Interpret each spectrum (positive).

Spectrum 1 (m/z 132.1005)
86.096  100 (C5H12N+)
132.099  46
97.009  23
121.965  19
111.019  16
88.004  14
112.999  11
89.003  9
121.018  8
92.007  8
87.100  7
98.972  7
115.960  6
Identity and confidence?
Best ion formula, uncertain: C6H14NO2+. This scan alone may not settle the call. tR 607 s.
Candidates for C6H13NO2 [M+H]+, with the chance of each: Leucine, CC(C)CC(N)C(=O)O, p=40%; Isoleucine, CCC(C)C(N)C(=O)O, p=5%; other, p=55%

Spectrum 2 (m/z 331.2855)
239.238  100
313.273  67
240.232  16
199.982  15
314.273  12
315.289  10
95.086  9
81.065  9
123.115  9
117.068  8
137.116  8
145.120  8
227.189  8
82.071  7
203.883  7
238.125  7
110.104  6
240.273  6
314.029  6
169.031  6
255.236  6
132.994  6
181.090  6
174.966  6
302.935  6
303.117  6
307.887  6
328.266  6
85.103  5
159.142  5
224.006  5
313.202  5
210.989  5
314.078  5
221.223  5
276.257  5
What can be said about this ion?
Likely formula C19H38O4 ([M+H]+, ion C19H39O4+). tR 608 s.

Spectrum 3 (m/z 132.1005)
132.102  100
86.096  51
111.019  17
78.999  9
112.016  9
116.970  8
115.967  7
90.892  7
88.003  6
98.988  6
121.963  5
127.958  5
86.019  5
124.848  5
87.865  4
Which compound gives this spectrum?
Best ion formula, uncertain: C6H14NO2+. This scan alone may not settle the call. tR 609 s.

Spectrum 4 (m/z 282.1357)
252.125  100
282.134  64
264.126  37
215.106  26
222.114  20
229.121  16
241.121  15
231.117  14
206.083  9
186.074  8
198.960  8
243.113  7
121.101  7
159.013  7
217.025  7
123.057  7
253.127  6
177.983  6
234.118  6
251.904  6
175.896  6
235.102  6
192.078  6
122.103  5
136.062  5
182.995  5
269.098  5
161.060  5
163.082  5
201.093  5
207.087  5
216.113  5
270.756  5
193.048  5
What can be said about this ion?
Tentative formulas, best first: C14H21ClN3O+ 0.60; C13H21N3O2P+ 0.10. Top candidate: [M+H]+ of C14H20ClN3O. If C14H21ClN3O+: peaks explained: 264.126 C14H19ClN3+, 252.125 C13H19ClN3+, 216.113 C11H19ClNO+, 136.062 C4H11ClN3+, 123.057 C5H12ClO+, 121.101 C9H13+. Losses from the precursor: H2O to 264.126, CH2O to 252.125. tR 612 s.

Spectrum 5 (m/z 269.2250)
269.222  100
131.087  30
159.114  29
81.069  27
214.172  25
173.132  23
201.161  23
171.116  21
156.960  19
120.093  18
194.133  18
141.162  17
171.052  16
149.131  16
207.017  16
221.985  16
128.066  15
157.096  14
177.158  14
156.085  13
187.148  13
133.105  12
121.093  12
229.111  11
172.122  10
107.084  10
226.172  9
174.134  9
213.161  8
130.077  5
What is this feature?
Losses from the precursor: C4H8 to 213.161, C5H8 to 201.161. Low-mass fragments fit 173.132 C13H17+, 171.116 C13H15+, 149.131 C11H17+, 107.084 C8H11+, 81.069 C6H9+. tR 614 s.

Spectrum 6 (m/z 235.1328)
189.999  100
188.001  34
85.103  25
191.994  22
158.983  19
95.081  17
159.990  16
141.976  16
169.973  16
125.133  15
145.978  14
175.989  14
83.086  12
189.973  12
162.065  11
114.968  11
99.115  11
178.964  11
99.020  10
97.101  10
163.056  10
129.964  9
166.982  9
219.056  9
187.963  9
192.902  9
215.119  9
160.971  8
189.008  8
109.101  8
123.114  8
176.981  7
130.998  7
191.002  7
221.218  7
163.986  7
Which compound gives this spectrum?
Low-mass fragments fit 109.101 C8H13+, 97.101 C7H13+. tR 615 s.

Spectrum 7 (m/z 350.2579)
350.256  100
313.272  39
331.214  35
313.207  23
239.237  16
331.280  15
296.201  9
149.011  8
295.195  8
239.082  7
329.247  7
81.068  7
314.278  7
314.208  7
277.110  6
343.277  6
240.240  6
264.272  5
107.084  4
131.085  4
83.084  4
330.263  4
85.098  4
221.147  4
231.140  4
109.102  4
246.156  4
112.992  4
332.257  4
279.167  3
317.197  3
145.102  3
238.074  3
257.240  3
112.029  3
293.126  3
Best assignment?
Low-mass fragments fit 131.085 C10H11+. tR 615 s.

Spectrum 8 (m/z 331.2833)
239.236  100 (C16H31O+)
313.272  75 (C19H37O3+)
329.246  72
314.271  17
95.084  14 (C7H11+)
240.240  13
311.240  10
123.113  9
131.085  8 (C10H11+)
135.113  8
245.149  8
267.210  7
195.142  7
175.149  6
85.102  6
119.081  6
158.109  6
260.171  6
216.181  5
231.140  5
109.101  5 (C8H13+)
177.132  5
329.199  5
137.132  5 (C10H17+)
124.116  5
201.165  5
159.115  4 (C12H15+)
257.242  4
321.211  4
199.145  4
239.186  4
269.216  4
275.259  4
81.066  3
83.083  3
181.117  3
Annotation?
Likely formula C19H38O4 ([M+H]+, ion C19H39O4+). This scan alone may not settle the call. tR 616 s.

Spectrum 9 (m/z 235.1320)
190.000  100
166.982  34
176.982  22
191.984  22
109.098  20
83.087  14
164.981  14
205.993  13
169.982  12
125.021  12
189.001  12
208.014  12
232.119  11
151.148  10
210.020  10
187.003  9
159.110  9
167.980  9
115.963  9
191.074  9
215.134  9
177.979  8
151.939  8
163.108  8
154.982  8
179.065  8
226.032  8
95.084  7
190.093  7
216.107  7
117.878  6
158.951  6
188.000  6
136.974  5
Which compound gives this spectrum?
Low-mass fragments fit 151.148 C11H19+, 95.084 C7H11+. tR 616 s.

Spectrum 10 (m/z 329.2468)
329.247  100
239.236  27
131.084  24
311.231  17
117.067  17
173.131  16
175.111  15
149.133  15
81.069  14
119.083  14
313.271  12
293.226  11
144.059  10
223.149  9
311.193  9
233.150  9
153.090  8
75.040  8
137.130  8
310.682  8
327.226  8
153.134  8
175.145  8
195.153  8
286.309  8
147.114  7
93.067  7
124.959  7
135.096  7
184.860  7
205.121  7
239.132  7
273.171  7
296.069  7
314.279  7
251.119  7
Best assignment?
The ion is C22H33O2+. tR 618 s.

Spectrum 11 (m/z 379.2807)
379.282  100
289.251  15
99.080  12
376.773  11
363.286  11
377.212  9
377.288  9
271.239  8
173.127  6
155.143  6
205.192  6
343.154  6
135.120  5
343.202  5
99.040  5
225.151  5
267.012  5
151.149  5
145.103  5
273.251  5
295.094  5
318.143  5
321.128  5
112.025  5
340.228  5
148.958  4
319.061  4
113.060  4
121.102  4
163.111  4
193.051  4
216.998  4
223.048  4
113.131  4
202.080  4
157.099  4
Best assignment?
The ion is C21H40NaO4+. Another ion of the same compound would help confirm this. tR 622 s.

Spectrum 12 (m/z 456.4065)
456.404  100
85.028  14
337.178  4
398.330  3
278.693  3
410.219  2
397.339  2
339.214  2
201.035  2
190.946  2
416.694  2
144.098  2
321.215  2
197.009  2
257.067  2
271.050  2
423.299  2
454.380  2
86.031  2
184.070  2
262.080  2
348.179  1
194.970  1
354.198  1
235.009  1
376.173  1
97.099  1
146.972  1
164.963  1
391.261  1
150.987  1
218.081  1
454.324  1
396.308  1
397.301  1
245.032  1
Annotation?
The ion is C27H54NO4+. This scan alone may not settle the call. tR 626 s.

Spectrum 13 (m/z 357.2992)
265.251  100 (C18H33O+)
339.287  70 (C21H39O3+)
357.300  27 (precursor)
247.245  23
266.251  20
135.115  19
123.115  18 (C9H15+)
340.294  15
121.098  14
149.130  14
95.083  12
97.101  11 (C7H13+)
283.268  10
81.069  9 (C6H9+)
125.133  9
107.081  8
111.079  8 (C7H11O+)
109.098  7
111.117  7 (C8H15+)
137.135  7
338.243  6
83.086  5 (C6H11+)
341.293  5
122.105  4
163.146  4 (C12H19+)
339.216  4
93.069  4
151.152  4
113.133  3
191.195  3
129.053  3
189.131  3
150.131  3
355.331  3
199.165  3
97.061  3
Which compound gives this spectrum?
The ion is C21H41O4+. This scan alone may not settle the call. tR 627 s.

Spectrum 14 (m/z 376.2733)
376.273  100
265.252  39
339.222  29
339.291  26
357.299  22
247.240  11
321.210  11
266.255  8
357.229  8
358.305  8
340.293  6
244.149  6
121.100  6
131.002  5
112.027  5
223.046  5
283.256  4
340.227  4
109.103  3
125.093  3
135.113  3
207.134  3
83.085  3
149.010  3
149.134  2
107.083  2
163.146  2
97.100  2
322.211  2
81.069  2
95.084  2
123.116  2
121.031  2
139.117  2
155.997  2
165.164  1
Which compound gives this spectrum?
Low-mass fragments fit 121.100 C9H13+, 97.100 C7H13+, 95.084 C7H11+, 83.085 C6H11+. tR 628 s.

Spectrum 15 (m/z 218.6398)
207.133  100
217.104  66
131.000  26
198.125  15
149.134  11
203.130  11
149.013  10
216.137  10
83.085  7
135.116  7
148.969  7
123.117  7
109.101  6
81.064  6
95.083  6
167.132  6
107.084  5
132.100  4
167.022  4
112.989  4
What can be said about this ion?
No annotation. tR 630 s.

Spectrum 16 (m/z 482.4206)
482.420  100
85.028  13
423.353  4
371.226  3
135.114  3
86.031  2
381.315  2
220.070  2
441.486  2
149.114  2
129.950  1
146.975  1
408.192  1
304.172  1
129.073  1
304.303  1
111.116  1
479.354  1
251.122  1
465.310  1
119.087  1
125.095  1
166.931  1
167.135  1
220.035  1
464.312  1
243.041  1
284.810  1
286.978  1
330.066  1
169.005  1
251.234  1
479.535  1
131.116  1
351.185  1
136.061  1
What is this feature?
Low-mass fragments fit 111.116 C8H15+, 85.028 C4H5O2+. tR 631 s.

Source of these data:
Species: Mus musculus
Instrument: maXis
Health: autism spectrum disorder model
Dataset: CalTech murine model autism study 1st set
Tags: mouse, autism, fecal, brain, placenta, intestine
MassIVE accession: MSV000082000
